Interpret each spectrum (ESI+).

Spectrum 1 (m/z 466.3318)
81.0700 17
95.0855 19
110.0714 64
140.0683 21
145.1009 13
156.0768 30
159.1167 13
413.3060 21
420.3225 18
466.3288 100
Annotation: Small ions: 159.1167 C12H15+, 145.1009 C11H13+, 95.0855 C7H11+, 81.0700 C6H9+. Retention 3.9 min.

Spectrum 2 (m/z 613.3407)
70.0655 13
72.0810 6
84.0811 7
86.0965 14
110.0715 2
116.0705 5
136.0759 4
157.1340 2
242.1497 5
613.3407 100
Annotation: Small ions: 157.1340 C8H17N2O+, 136.0759 C8H10NO+, 116.0705 C5H10NO2+, 86.0965 C5H12N+, 84.0811 C5H10N+, 72.0810 C4H10N+, 70.0655 C4H8N+. Often a marker: 136.0759 (tyrosine immonium), 86.0965 (leucine or isoleucine immonium), 84.0811 (lysine or pipecolate immonium); isomers are possible. Retention 2.5 min.

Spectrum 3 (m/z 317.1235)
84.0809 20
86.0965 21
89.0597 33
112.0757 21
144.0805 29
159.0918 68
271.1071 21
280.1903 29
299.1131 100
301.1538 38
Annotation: Ion C15H17N4O4+, likely [M+H]+ of C15H16N4O4; structure open. A better scan would help confirm this. Retention 2.5 min.
Annotated peaks: 299.1131 C15H15N4O3+; 159.0918 C10H11N2+; 144.0805 C10H10N+; 112.0757 C6H10NO+; 86.0965 C5H12N+; 84.0809 C5H10N+

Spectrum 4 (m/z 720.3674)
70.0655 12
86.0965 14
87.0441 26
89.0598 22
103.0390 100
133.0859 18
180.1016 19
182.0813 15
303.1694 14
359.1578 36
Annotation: Small ions: 103.0390 C4H7O3+, 89.0598 C4H9O2+, 87.0441 C4H7O2+, 86.0965 C5H12N+, 70.0655 C4H8N+. Often a marker: 89.0598 (polyethylene glycol unit); isomers are possible. Retention 2.7 min.

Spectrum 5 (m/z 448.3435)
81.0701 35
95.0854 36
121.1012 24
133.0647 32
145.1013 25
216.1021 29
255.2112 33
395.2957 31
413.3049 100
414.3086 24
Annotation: The ion is C27H46NO4+. A better scan would help confirm this. Retention 4.6 min.
Annotated peaks: 413.3049 C27H41O3+; 395.2957 C27H39O2+; 255.2112 C19H27+; 216.1021 C13H14NO2+; 145.1013 C11H13+; 133.0647 C9H9O+; 121.1012 C9H13+; 95.0854 C7H11+; 81.0701 C6H9+

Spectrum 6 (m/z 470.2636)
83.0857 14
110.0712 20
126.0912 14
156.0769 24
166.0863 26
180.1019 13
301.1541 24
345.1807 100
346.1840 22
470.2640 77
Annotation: Small ions: 83.0857 C6H11+. Tentative formulas, best first: C26H36N3O5+, score 0.17. Retention 3.1 min.

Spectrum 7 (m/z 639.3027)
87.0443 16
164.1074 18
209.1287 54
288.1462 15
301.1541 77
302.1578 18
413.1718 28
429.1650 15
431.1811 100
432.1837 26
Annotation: Small ions: 164.1074 C10H14NO+, 87.0443 C4H7O2+. Retention 4.0 min.

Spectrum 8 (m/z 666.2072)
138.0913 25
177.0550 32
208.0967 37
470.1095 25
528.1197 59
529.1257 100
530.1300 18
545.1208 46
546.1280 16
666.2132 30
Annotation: Unassigned. Retention 3.9 min.

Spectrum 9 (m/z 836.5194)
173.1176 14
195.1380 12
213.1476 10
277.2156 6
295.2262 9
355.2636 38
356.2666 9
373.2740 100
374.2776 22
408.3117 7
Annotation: Small ions: 173.1176 C9H17O3+. Retention 3.8 min.

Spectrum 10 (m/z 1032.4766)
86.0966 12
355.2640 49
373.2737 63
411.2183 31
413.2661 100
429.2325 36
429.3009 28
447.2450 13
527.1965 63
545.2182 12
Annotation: Small ions: 86.0966 C5H12N+. Retention 3.8 min.

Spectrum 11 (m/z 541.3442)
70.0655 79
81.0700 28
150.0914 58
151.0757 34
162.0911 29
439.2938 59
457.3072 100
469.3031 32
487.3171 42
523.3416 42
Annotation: Small ions: 81.0700 C6H9+, 70.0655 C4H8N+. Often a marker: 70.0655 (proline immonium); isomers are possible. Retention 3.8 min.

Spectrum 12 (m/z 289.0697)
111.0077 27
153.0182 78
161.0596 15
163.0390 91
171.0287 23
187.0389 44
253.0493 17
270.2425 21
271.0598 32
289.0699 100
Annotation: Tentatively 2',3,4,4',6'-pentahydroxychalcone, O=C(C=Cc1ccc(O)c(O)c1)c1c(O)cc(O)cc1O or a related isomer (C15H12O6, [M+H]+). Retention 3.0 min.
Possible structures for C15H12O6 [M+H]+ (probability): 18% 2',3,4,4',6'-pentahydroxychalcone, O=C(C=Cc1ccc(O)c(O)c1)c1c(O)cc(O)cc1O; 7% Eriodictyol, O=C1CC(c2ccc(O)c(O)c2)Oc2cc(O)cc(O)c21; 3% O=C(C=Cc1ccc(O)cc1O)c1c(O)cc(O)cc1O; 72% not listed
Annotated peaks: 289.0699 C15H13O6+ precursor; 271.0598 C15H11O5+; 253.0493 C15H9O4+; 187.0389 C11H7O3+; 171.0287 C7H7O5+; 163.0390 C9H7O3+; 161.0596 C10H9O2+; 153.0182 C7H5O4+; 111.0077 C5H3O3+

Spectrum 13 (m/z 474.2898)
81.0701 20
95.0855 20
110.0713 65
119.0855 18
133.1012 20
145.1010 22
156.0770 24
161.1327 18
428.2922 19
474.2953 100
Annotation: Small ions: 161.1327 C12H17+, 145.1010 C11H13+, 133.1012 C10H13+, 119.0855 C9H11+, 95.0855 C7H11+, 81.0701 C6H9+. Retention 3.4 min.

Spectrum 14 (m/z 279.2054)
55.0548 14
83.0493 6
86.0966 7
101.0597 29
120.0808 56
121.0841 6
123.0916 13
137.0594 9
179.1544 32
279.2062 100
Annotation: Ion formula probably C16H27N2O2+. Retention 2.8 min.
Annotated peaks: 279.2062 C16H27N2O2+ precursor; 179.1544 C11H19N2+; 137.0594 C8H9O2+; 123.0916 C7H11N2+; 120.0808 C8H10N+; 101.0597 C5H9O2+; 86.0966 C5H12N+; 83.0493 C5H7O+; 55.0548 C4H7+

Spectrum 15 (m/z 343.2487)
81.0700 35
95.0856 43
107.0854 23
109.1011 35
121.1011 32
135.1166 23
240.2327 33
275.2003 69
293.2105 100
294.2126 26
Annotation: Ion C19H35O5+, likely [M+H]+ of C19H34O5; structure open. Retention 4.3 min.
Possible structures for C19H34O5 [M+H]+ (probability): 9% 13-Hydroxy-9-methoxy-10-oxo-11-octadecenoic acid, CCCCCC(O)C=CC(=O)C(CCCCCCCC(=O)O)OC; 91% not listed
Annotated peaks: 293.2105 C18H29O3+; 275.2003 C18H27O2+; 135.1166 C10H15+; 121.1011 C9H13+; 109.1011 C8H13+; 107.0854 C8H11+; 95.0856 C7H11+; 81.0700 C6H9+

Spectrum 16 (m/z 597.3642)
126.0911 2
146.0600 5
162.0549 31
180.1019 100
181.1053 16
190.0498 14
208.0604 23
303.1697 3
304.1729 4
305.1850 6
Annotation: [M+H]+ of C33H48N4O6; best candidate, uncertain: Stercobilinogen, CCC1C(=O)NC(Cc2[nH]c(Cc3[nH]c(CC4NC(=O)C(C)C4CC)c(C)c3CCC(=O)O)c(CCC(=O)O)c2C)C1C. A better scan would help confirm this. Retention 4.5 min.
Possible structures for C33H48N4O6 [M+H]+ (probability): 67% Stercobilinogen, CCC1C(=O)NC(Cc2[nH]c(Cc3[nH]c(CC4NC(=O)C(C)C4CC)c(C)c3CCC(=O)O)c(CCC(=O)O)c2C)C1C; 33% not listed
Annotated peaks: 305.1850 C17H25N2O3+; 208.0604 C10H10NO4+; 190.0498 C10H8NO3+; 180.1019 C10H14NO2+; 162.0549 C9H8NO2+; 146.0600 C9H8NO+

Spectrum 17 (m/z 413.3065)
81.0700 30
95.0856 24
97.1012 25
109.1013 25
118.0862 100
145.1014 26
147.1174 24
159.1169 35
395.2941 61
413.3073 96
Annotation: The ion is C27H41O3+. Likely class: Steroids and steroid derivatives. Retention 4.3 min.
Annotated peaks: 413.3073 C27H41O3+ precursor; 395.2941 C27H39O2+; 159.1169 C12H15+; 147.1174 C11H15+; 145.1014 C11H13+; 109.1013 C8H13+; 97.1012 C7H13+; 95.0856 C7H11+; 81.0700 C6H9+

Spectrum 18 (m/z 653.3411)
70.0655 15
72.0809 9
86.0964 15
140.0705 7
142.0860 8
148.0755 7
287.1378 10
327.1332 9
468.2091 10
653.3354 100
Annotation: Small ions: 86.0964 C5H12N+, 72.0809 C4H10N+, 70.0655 C4H8N+. Often a marker: 86.0964 (leucine or isoleucine immonium), 70.0655 (proline immonium); isomers are possible. Retention 2.5 min.

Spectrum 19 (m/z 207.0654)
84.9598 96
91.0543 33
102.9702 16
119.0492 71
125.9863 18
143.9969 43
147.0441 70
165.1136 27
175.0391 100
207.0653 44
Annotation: Likely Sinapic acid, COc1cc(C=CC(=O)O)cc(OC)c1O (C11H12O5, [M+H-H2O]+). Retention 3.4 min.
Possible structures for C11H12O5 [M+H-H2O]+ (probability): 82% Sinapic acid, COc1cc(C=CC(=O)O)cc(OC)c1O; 18% not listed
Annotated peaks: 207.0653 C11H11O4+ precursor; 175.0391 C10H7O3+; 147.0441 C9H7O2+ coumaroyl acylium; 119.0492 C8H7O+; 91.0543 C7H7+ benzyl/tropylium

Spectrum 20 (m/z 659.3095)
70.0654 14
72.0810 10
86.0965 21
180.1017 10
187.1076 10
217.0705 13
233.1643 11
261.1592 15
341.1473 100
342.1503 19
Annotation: Ion C34H44N4NaO8+, likely [2M+Na]+ of C17H22N2O4; structure open. Another ion of the same compound would help confirm this. Retention 3.0 min.
Annotated peaks: 261.1592 C15H21N2O2+; 233.1643 C14H21N2O+; 187.1076 C8H15N2O3+; 180.1017 C10H14NO2+; 86.0965 C5H12N+; 72.0810 C4H10N+; 70.0654 C4H8N+

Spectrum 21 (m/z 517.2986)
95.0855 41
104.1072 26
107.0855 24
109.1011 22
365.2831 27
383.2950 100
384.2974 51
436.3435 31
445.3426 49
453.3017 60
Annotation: Small ions: 109.1011 C8H13+, 107.0855 C8H11+, 104.1072 C5H14NO+, 95.0855 C7H11+. Often a marker: 104.1072 (choline); isomers are possible. Retention 4.2 min.

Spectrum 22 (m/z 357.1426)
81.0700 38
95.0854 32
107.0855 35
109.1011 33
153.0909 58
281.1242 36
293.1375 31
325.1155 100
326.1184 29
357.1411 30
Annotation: Ion C17H22N2NaO5+, likely [M+Na]+ of C17H22N2O5; structure open. Another ion of the same compound would help confirm this. Retention 3.1 min.
Annotated peaks: 357.1411 C17H22N2NaO5+ precursor; 325.1155 C16H18N2NaO4+; 153.0909 C9H13O2+; 109.1011 C8H13+; 107.0855 C8H11+; 95.0854 C7H11+; 81.0700 C6H9+

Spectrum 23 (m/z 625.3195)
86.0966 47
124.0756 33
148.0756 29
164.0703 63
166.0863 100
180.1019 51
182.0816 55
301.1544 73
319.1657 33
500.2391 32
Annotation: Ion C33H45N4O8+, likely [M+H]+ of C33H44N4O8; structure open. Retention 3.4 min.
Annotated peaks: 500.2391 C26H34N3O7+; 319.1657 C17H23N2O4+; 301.1544 C17H21N2O3+; 182.0816 C9H12NO3+; 180.1019 C10H14NO2+; 166.0863 C9H12NO2+; 164.0703 C9H10NO2+; 148.0756 C9H10NO+; 124.0756 C7H10NO+; 86.0966 C5H12N+

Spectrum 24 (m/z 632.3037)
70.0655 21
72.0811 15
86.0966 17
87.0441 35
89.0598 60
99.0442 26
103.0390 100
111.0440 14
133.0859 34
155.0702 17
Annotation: Small ions: 103.0390 C4H7O3+, 89.0598 C4H9O2+, 87.0441 C4H7O2+, 86.0966 C5H12N+, 72.0811 C4H10N+, 70.0655 C4H8N+. Often a marker: 89.0598 (polyethylene glycol unit), 86.0966 (leucine or isoleucine immonium), 70.0655 (proline immonium); isomers are possible. Tentative formulas, best first: C26H51NO14P+, score 0.12. Retention 2.5 min.

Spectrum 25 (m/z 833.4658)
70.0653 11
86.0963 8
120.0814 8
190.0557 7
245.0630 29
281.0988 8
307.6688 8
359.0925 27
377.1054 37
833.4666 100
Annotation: Small ions: 120.0814 C8H10N+, 86.0963 C5H12N+, 70.0653 C4H8N+. Often a marker: 120.0814 (phenylalanine immonium), 86.0963 (leucine or isoleucine immonium), 70.0653 (proline immonium); isomers are possible. Retention 4.4 min.

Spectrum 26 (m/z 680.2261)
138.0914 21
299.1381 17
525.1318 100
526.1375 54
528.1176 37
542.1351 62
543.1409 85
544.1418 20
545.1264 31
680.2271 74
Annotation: Unknown. Retention 4.1 min.

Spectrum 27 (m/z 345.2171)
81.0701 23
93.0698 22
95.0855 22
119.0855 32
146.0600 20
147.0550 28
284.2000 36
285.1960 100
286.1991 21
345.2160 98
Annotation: Precursor loses C2H4O2 to 285.1960. Tentative formulas, best first: C20H29N2O3+, score 0.53. If right, neutral C20H28N2O3, [M+H]+. Assuming C20H29N2O3+: fragment formulas: 285.1960 C18H25N2O+, 284.2000 C19H26NO+, 147.0550 C8H7N2O+, 146.0600 C9H8NO+, 119.0855 C9H11+, 95.0855 C7H11+, 93.0698 C7H9+, 81.0701 C6H9+. Retention 4.4 min.

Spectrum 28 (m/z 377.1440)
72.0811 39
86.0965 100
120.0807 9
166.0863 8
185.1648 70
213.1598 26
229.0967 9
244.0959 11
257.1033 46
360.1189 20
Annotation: Likely Riboflavin, Cc1cc2nc3c(=O)[nH]c(=O)nc-3n(CC(O)C(O)C(O)CO)c2cc1C (C17H20N4O6, [M+H]+). Likely class: Pteridines and derivatives. Retention 2.5 min.
Possible structures for C17H20N4O6 [M+H]+ (probability): 71% Riboflavin, Cc1cc2nc3c(=O)[nH]c(=O)nc-3n(CC(O)C(O)C(O)CO)c2cc1C; 4% Cc1cc(CC(O)C(O)C(O)CO)c2nc3[nH]c(=O)[nH]c(=O)c3nc2c1C; 25% not listed
Annotated peaks: 360.1189 C17H18N3O6+; 244.0959 C14H14NO3+; 229.0967 C13H13N2O2+; 166.0863 C9H12NO2+; 120.0807 C8H10N+; 86.0965 C5H12N+; 72.0811 C4H10N+

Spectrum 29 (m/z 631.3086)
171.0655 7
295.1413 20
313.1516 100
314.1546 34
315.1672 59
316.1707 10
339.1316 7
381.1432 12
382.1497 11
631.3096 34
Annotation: Ion formula probably C33H44N4NaO7+. Retention 3.9 min.

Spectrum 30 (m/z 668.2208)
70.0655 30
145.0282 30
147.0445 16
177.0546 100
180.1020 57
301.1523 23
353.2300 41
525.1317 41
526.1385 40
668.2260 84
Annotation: Small ions: 70.0655 C4H8N+. Often a marker: 70.0655 (proline immonium); isomers are possible. Retention 3.8 min.

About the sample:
Species: Mus musculus
Mass spectrometer: Q Exactive
Study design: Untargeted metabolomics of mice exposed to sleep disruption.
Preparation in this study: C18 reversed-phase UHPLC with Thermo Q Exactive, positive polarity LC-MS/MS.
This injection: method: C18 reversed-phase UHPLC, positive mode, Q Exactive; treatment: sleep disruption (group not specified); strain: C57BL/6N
Data set: ONR MouseStudy
Repository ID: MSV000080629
